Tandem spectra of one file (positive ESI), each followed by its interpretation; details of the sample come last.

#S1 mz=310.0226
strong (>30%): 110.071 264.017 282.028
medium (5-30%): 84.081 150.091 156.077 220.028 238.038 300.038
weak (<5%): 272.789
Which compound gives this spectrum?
Formula candidates: C12H9ClN3O5+, score 0.12. Mass differences fit CO to 282.028, CH2O2 to 264.017. By mass alone: 84.081 C5H10N+. tR 1.5 min.

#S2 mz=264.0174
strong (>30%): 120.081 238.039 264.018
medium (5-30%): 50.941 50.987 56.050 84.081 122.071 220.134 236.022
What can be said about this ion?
Mass differences fit CO to 236.022. By mass alone: 56.050 C3H6N+. tR 1.5 min.

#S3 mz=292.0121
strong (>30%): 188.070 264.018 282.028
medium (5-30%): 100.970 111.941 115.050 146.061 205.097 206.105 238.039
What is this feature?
Mass differences fit CO to 264.018. tR 1.6 min.

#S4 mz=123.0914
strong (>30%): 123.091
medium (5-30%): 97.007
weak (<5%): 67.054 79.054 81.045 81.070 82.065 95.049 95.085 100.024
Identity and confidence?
Ion formula probably C7H11N2+. tR 1.6 min.

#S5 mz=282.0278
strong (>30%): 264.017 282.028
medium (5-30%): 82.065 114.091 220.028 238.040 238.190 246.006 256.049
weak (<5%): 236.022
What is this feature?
Formula candidates: C8H12NO8S+, score 0.78. If right, neutral C8H11NO8S, [M+H]+. If C8H12NO8S+: main product ions: 264.017 C8H10NO7S+, 246.006 C8H8NO6S+, 220.028 C7H10NO5S+, 114.091 C6H12NO+, 82.065 C5H8N+. Mass differences fit H2O to 264.017. tR 1.6 min.

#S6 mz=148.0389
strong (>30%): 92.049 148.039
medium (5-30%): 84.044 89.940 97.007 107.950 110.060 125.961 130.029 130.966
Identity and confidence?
Composition C8H6NO2+; not identified further. tR 1.6 min.

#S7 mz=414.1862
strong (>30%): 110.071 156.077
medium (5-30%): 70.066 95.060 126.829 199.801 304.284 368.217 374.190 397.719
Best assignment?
C18H28N3O8+; most likely C18H27N3O8 as [M+H]+. No structure assigned. This scan alone may not settle the call. Confidence 0.70. tR 1.7 min.
Peak assignments: 156.077 = C6H10N3O2+ | 110.071 = C5H8N3+ | 95.060 = C5H7N2+ | 70.066 = C4H8N+
Chance of each structure for C18H27N3O8 [M+H]+: CC(C)OC(=O)CC(O)(CC(=O)NC(Cc1cnc[nH]1)C(=O)O)C(=O)OC(C)C (in silico): 9% | CC(C)OC(=O)CC(O)(CC(=O)OC(C)C)C(=O)NC(Cc1cnc[nH]1)C(=O)O (in silico): 5% | not listed: 86%

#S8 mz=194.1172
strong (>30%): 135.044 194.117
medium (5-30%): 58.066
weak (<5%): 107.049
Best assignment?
C11H16NO2+; most likely C11H16NO2 as [M]+. No structure assigned. Confidence 0.88. tR 1.7 min.
Peak assignments: 194.117 = precursor | 135.044 = C8H7O2+ (C3H9N lost) | 107.049 = C7H7O+ (C4H9NO lost) | 58.066 = C3H8N+ (C8H8O2 lost)
Chance of each structure for C11H16NO2 [M]+: (4-carboxyphenyl)methyl-trimethylazanium, C[N+](C)(C)Cc1ccc(C(=O)O)cc1: 50% | (3-carboxyphenyl)methyl-trimethylazanium, C[N+](C)(C)Cc1cccc(C(=O)O)c1: 6% | not listed: 44%

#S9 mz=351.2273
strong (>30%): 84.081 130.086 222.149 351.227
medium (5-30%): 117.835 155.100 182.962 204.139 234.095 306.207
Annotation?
Formula candidates: C19H31N2O4+, score 0.86. If right, neutral C19H30N2O4, [M+H]+. If C19H31N2O4+: main product ions: 306.207 C18H28NO3+, 222.149 C13H20NO2+, 204.139 C13H18NO+, 130.086 C6H12NO2+, 84.081 C5H10N+. tR 1.7 min.

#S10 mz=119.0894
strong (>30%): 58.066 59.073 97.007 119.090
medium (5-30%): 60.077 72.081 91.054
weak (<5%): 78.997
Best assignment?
Unknown. tR 1.7 min.

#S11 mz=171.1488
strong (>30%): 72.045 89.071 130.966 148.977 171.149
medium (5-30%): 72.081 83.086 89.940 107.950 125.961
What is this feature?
Ion formula probably C9H19N2O+. tR 1.7 min.

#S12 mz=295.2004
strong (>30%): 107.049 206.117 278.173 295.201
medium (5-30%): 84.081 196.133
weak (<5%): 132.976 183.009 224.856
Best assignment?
Composition C16H27N2O3+; not identified further. This scan alone may not settle the call. Confidence 0.93. tR 1.7 min.
Peak assignments: 295.201 = precursor | 206.117 = C12H16NO2+ (C4H11NO lost) | 196.133 = C11H18NO2+ (C5H9NO lost) | 107.049 = C7H7O+ (C9H20N2O2 lost) | 84.081 = C5H10N+

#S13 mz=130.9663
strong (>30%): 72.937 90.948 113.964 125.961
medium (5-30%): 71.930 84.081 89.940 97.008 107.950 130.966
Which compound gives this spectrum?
Likely inorganic or metal-containing ion. Confidence 0.80. tR 1.7 min.

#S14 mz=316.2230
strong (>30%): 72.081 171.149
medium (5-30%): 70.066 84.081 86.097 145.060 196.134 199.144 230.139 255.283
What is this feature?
[M+H]+ of C15H29N3O4; a weak lead is CC(C)C(N)C(=O)NC(C(=O)NC(C(=O)O)C(C)C)C(C)C or something close to it. Class: Polypeptides. Confidence 0.69. tR 1.8 min.
Peak assignments: 230.139 = C11H20NO4+ (C4H10N2 lost) | 199.144 = C10H19N2O2+ (C5H11NO2 lost) | 196.134 = C11H18NO2+ (C4H12N2O2 lost) | 171.149 = C9H19N2O+ (C6H11NO3 lost) | 145.060 = C5H9N2O3+ (C10H21NO lost) | 86.097 = C5H12N+ | 84.081 = C5H10N+ | 72.081 = C4H10N+ | 70.066 = C4H8N+
Chance of each structure for C15H29N3O4 [M+H]+: CC(C)C(N)C(=O)NC(C(=O)NC(C(=O)O)C(C)C)C(C)C: 69% | not listed: 31%

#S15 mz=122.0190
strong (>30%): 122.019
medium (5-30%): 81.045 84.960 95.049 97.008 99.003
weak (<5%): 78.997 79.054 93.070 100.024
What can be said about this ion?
No annotation. tR 1.8 min.

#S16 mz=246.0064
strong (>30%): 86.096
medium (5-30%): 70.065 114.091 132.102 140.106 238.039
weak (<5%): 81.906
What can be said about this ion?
No annotation. tR 1.8 min.

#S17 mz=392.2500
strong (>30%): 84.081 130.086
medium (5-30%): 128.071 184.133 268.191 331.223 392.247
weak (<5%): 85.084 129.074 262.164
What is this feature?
By mass alone: 130.086 C6H12NO2+, 128.071 C6H10NO2+, 84.081 C5H10N+. tR 1.9 min.

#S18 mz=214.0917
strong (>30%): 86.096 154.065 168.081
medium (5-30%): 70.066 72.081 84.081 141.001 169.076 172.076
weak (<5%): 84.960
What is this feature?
By mass alone: 72.081 C4H10N+, 70.066 C4H8N+. tR 1.9 min.

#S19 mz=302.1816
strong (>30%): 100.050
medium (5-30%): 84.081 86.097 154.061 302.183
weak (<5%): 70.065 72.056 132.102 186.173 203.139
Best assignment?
Ion formula probably C12H24N5O4+. Confidence 0.50. tR 1.9 min.
Peak assignments: 302.183 = precursor | 154.061 = C6H8N3O2+ (C6H16N2O2 lost) | 132.102 = C6H14NO2+ (C6H10N4O2 lost) | 100.050 = C3H6N3O+ | 86.097 = C5H12N+ | 84.081 = C5H10N+ | 70.065 = C4H8N+

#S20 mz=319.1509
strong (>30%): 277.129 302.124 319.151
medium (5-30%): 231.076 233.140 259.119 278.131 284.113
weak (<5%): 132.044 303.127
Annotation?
Ion formula probably C14H19N6O3+. Confidence 0.77. tR 1.9 min.
Peak assignments: 319.151 = precursor | 302.124 = C14H16N5O3+ (NH3 lost) | 277.129 = C13H17N4O3+ (CH2N2 lost) | 259.119 = C13H15N4O2+ (CH4N2O lost) | 233.140 = C12H17N4O+ (C2H2N2O2 lost) | 231.076 = C12H11N2O3+ (C2H8N4 lost)

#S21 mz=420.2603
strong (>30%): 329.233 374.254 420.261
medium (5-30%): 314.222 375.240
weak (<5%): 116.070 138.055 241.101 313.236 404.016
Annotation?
Mass differences fit CH3NO to 375.240, CH2O2 to 374.254. By mass alone: 138.055 C7H8NO2+, 116.070 C5H10NO2+. tR 1.9 min.

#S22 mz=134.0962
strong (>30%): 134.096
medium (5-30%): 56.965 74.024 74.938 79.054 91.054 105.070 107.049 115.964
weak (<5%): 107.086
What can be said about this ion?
Composition C9H12N+; not identified further. This scan alone may not settle the call. tR 1.9 min.

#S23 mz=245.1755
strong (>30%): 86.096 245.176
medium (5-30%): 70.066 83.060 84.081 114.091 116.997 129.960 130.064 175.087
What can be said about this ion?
Ion formula probably C14H21N4+. This scan alone may not settle the call. Confidence 0.73. tR 1.9 min.
Peak assignments: 245.176 = precursor | 86.096 = C5H12N+ (C9H9N3 lost) | 84.081 = C5H10N+ (C9H11N3 lost) | 83.060 = C4H7N2+ (C10H14N2 lost) | 70.066 = C4H8N+ (C10H13N3 lost)

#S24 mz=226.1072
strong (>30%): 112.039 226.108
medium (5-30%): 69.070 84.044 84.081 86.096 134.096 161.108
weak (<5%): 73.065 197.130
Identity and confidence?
Ion formula probably C11H16NO4+. This scan alone may not settle the call. Confidence 0.78. tR 1.9 min.
Peak assignments: 226.108 = precursor | 134.096 = C9H12N+ (C2H4O4 lost) | 112.039 = C5H6NO2+ (C6H10O2 lost) | 86.096 = C5H12N+ (C6H4O4 lost) | 84.081 = C5H10N+ (C6H6O4 lost) | 84.044 = C4H6NO+ (C7H10O3 lost) | 73.065 = C4H9O+ (C7H7NO3 lost) | 69.070 = C5H9+ (C6H7NO4 lost)

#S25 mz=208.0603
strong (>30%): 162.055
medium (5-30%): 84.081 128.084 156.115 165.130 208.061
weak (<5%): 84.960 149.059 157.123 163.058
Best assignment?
C10H10NO4+; most likely C10H9NO4 as [M+H]+. No structure assigned. Confidence 0.72. tR 1.9 min.
Peak assignments: 208.061 = precursor | 162.055 = C9H8NO2+ (CH2O2 lost)
Chance of each structure for C10H9NO4 [M+H]+: 2-(6-hydroxy-2-oxo-1,3-dihydroindol-3-yl)acetic acid, O=C(O)CC1C(=O)Nc2cc(O)ccc21: 5% | 2-(5,6-dihydroxy-1H-indol-3-yl)acetic acid, O=C(O)Cc1c[nH]c2cc(O)c(O)cc12: 4% | JS-1, O=C(O)C1Cc2cc(O)c(O)cc2C=N1: 3% | not listed: 88%

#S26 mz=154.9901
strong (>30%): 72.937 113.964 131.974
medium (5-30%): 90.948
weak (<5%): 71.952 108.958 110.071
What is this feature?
Likely inorganic or metal-containing ion. Confidence 0.80. tR 1.9 min.

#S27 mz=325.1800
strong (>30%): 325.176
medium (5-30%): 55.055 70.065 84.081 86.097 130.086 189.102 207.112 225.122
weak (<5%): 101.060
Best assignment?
By mass alone: 130.086 C6H12NO2+, 101.060 C5H9O2+, 86.097 C5H12N+, 84.081 C5H10N+, 70.065 C4H8N+, 55.055 C4H7+. tR 2.0 min.

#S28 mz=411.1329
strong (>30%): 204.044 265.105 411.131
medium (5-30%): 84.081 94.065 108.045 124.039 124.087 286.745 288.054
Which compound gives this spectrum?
Ion formula probably C17H23N4O6S+. Confidence 0.63. tR 2.0 min.
Peak assignments: 411.131 = precursor | 288.054 = C11H14NO6S+ (C6H9N3 lost) | 265.105 = C12H15N3O4+• | 124.087 = C6H10N3+ | 124.039 = C6H6NO2+ | 108.045 = C6H6NO+ | 94.065 = C6H8N+ | 84.081 = C5H10N+
Chance of each structure for C17H22N4O6S [M+H]+: Cc1cc(C)nc(NS(=O)(=O)c2ccc(NC3OCC(O)C(O)C3O)cc2)n1 (in silico): 12% | not listed: 88%

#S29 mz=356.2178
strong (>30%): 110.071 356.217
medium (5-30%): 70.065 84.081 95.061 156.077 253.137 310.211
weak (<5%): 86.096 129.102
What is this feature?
C17H30N3O5+; most likely C17H29N3O5 as [M+H]+. No structure assigned. Class: Carboxylic acids and derivatives. Confidence 0.84. tR 2.0 min.
Peak assignments: 356.217 = precursor | 156.077 = C6H10N3O2+ | 129.102 = C6H13N2O+ | 110.071 = C5H8N3+ | 95.061 = C5H7N2+ | 86.096 = C5H12N+ | 84.081 = C5H10N+ | 70.065 = C4H8N+

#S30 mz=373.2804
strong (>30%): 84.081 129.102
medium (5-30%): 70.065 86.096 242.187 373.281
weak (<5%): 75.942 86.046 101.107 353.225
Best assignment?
[M+H]+ of C18H36N4O4; a weak lead is Leu-Lys-Leu, CC(C)CC(N)C(=O)NC(CCCCN)C(=O)NC(CC(C)C)C(=O)O or something close to it. Class: Polypeptides. Confidence 0.52. tR 2.0 min.
Peak assignments: 373.281 = precursor | 129.102 = C6H13N2O+ | 101.107 = C5H13N2+ | 86.096 = C5H12N+ | 84.081 = C5H10N+ | 70.065 = C4H8N+

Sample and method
Sample origin: Mus musculus
Mass spectrometer: Q Exactive
Extract: methanol-water (1:1)
Time: necropsy
Latitude and longitude as deposited: 42.06 N, 87.67 W
Strain: C57BL/6N
Material: stool
Sleep: sleep deprivation
Treatment: BBS (control)
Method: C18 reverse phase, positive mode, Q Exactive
Title: ONR Primary - Stool
Keywords: sleep, GNPS, ONR, Stool, Metabolomics
